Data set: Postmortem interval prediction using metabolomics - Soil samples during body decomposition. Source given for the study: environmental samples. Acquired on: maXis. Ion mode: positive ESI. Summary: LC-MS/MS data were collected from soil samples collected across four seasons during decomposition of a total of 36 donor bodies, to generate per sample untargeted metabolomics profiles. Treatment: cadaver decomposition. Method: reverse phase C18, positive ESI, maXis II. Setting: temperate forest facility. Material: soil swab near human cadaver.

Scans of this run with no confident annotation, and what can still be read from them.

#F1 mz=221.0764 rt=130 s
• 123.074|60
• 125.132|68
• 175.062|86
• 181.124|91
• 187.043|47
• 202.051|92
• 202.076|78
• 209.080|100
Best ion formula, uncertain: C10H14NaO4+. Another ion of the same compound would help confirm this.

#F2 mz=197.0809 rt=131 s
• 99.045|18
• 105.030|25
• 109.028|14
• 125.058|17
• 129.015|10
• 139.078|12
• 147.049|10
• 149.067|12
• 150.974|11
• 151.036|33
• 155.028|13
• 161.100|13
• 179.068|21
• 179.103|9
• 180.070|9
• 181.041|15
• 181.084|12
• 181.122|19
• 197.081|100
Ion formula C10H13O4+; adduct and structure open. A better scan would help confirm this.

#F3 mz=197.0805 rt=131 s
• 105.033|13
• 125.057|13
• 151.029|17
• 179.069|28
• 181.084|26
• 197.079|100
Ion C10H13O4+, likely [M+H]+ of C10H12O4; structure open.

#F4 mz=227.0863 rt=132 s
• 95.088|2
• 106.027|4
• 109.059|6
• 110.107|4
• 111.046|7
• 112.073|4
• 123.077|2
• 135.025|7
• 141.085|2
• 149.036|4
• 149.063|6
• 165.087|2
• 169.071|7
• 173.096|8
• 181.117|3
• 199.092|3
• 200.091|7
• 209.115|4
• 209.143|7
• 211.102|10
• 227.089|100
Best ion formula, uncertain: C9H16NaO5+. Another ion of the same compound would help confirm this.

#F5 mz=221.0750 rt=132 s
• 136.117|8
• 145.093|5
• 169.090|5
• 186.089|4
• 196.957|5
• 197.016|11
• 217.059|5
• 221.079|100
Ion formula C10H14NaO4+; adduct and structure open. Another ion of the same compound would help confirm this.

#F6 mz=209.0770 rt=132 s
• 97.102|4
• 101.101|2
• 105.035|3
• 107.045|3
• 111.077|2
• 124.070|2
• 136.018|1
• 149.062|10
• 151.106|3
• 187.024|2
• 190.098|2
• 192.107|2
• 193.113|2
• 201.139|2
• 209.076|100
Ion formula C9H14NaO4+; adduct and structure open. Another ion of the same compound would help confirm this.

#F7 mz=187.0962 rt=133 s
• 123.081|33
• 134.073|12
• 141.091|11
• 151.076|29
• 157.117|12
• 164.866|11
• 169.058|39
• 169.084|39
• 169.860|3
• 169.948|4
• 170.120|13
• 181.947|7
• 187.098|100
Ion C9H15O4+, likely [M+H]+ of C9H14O4; structure open. A better scan would help confirm this.
Fragment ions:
- 123.081 C8H11O+ loss of CH2O2 + H2O
- 141.091 C8H13O2+ loss of CH2O2
- 151.076 C9H11O2+ loss of 2 H2O
- 169.084 C9H13O3+ loss of H2O
- 187.098 C9H15O4+ (precursor)

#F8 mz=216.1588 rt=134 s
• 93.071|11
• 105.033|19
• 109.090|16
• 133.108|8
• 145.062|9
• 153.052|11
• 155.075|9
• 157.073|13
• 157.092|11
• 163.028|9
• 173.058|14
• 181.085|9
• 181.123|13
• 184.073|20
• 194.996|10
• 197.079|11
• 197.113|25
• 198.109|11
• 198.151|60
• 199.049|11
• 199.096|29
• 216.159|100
Losses from the precursor: H2O + NH3 to 181.123.

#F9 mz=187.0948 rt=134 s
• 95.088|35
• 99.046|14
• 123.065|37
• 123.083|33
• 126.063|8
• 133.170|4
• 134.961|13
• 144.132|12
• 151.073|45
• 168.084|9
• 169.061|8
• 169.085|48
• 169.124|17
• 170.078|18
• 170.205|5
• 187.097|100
Best ion formula, uncertain: C9H15O4+.

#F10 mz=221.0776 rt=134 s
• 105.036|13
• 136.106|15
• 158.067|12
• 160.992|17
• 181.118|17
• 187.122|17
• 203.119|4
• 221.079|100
Ion formula C10H14NaO4+; adduct and structure open. Another ion of the same compound would help confirm this.

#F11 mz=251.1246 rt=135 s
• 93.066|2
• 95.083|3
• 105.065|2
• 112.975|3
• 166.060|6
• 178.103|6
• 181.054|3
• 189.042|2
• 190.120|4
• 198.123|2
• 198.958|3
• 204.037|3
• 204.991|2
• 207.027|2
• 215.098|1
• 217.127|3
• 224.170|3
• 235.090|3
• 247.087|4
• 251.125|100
Ion formula C12H20NaO4+; adduct and structure open. Another ion of the same compound would help confirm this.

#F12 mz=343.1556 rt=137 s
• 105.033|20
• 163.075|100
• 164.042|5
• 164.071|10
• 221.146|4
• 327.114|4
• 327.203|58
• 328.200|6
Likely Di(propylene glycol) dibenzoate, CC(COCC(C)OC(=O)c1ccccc1)OC(=O)c1ccccc1 or a close isomer (C20H22O5, [M+H]+).
Candidates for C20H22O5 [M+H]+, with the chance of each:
- Di(propylene glycol) dibenzoate, CC(COCC(C)OC(=O)c1ccccc1)OC(=O)c1ccccc1 (0.43)
- 2-(2-benzoyloxypropoxy)propyl benzoate, CC(COC(=O)c1ccccc1)OCC(C)OC(=O)c1ccccc1 (0.06)
- 3-(3-benzoyloxypropoxy)propyl benzoate, O=C(OCCCOCCCOC(=O)c1ccccc1)c1ccccc1 (0.05)
- other (0.46)
Fragment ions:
- 105.033 C7H5O+
- 163.075 C10H11O2+ loss of C10H12O3

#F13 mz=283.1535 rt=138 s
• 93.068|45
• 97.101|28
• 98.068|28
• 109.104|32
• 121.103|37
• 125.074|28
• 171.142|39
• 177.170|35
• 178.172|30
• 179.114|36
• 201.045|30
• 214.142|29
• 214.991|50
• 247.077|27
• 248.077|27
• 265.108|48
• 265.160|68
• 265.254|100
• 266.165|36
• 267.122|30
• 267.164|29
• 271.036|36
Losses from the precursor: C6H10O5 to 121.103. By mass alone: 97.101 C7H13+.

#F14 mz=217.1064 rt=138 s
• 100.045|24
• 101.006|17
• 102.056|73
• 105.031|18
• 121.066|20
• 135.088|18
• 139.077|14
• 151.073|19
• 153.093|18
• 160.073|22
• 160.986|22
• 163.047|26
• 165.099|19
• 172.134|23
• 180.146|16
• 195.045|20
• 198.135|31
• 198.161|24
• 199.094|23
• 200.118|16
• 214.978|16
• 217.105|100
Best ion formula, uncertain: C10H17O5+. Another ion of the same compound would help confirm this. Much of the strong signal is not assigned to this ion.

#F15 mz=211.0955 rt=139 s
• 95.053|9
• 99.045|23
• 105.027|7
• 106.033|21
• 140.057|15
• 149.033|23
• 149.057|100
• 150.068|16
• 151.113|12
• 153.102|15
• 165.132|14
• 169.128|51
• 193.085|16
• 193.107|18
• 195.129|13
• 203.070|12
Ion formula C11H15O4+; adduct and structure open. A better scan would help confirm this. Much of the strong signal is not assigned to this ion.

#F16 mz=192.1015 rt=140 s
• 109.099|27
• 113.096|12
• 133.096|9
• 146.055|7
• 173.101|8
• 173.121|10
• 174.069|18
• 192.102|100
Ion formula C11H14NO2+; adduct and structure open. A better scan would help confirm this.

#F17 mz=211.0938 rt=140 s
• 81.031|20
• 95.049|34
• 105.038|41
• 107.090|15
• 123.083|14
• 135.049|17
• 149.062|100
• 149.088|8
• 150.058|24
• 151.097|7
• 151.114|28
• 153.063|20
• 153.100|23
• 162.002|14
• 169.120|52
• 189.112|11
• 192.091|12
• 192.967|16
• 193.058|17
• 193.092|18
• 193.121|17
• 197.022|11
Best ion formula, uncertain: C11H15O4+. A better scan would help confirm this. Much of the strong signal is not assigned to this ion.

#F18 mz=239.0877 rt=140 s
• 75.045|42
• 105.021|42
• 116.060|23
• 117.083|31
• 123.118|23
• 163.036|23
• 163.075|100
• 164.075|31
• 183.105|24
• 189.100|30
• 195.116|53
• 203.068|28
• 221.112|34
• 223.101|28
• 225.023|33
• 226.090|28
Losses from the precursor: 2 H2O to 203.068. By mass alone: 123.118 C9H15+, 75.045 C3H7O2+.

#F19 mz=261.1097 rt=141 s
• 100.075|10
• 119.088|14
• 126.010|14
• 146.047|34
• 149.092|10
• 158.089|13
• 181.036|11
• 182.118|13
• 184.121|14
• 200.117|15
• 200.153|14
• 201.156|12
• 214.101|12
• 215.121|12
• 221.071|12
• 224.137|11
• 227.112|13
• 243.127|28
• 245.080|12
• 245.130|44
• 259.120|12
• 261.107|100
Best ion formula, uncertain: C13H18NaO4+. Another ion of the same compound would help confirm this.

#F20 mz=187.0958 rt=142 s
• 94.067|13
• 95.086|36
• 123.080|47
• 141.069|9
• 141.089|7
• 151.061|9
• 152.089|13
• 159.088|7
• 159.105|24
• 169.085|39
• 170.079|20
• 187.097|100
Ion C9H15O4+, likely [M+H]+ of C9H14O4; structure open.
Candidates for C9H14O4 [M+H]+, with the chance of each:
- 2-methyl-3-(2-methylpropylidene)butanedioic acid, CC(C)C=C(C(=O)O)C(C)C(=O)O (0.08)
- 2,3-dimethylhept-3-enedioic acid, CC(=CCCC(=O)O)C(C)C(=O)O (0.04)
- 1,1-Cyclopentanediacetic acid, O=C(O)CC1(CC(=O)O)CCCC1 (0.04)
- other (0.84)
Fragment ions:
- 95.086 C7H11+ loss of C2H4O4
- 123.080 C8H11O+ loss of CH2O2 + H2O
- 141.089 C8H13O2+ loss of CH2O2
- 169.085 C9H13O3+ loss of H2O
- 187.097 C9H15O4+ (precursor)

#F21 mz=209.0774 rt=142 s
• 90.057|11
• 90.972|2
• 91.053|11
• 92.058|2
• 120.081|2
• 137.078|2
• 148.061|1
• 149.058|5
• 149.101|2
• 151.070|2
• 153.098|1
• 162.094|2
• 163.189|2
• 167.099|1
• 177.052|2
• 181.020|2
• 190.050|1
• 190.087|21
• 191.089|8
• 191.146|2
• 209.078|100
Ion formula C9H14NaO4+; adduct and structure open. Another ion of the same compound would help confirm this.

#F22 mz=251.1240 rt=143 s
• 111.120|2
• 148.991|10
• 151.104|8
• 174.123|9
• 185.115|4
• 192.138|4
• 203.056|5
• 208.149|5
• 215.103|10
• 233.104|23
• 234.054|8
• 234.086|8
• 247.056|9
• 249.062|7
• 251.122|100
Best ion formula, uncertain: C12H20NaO4+. Another ion of the same compound would help confirm this.
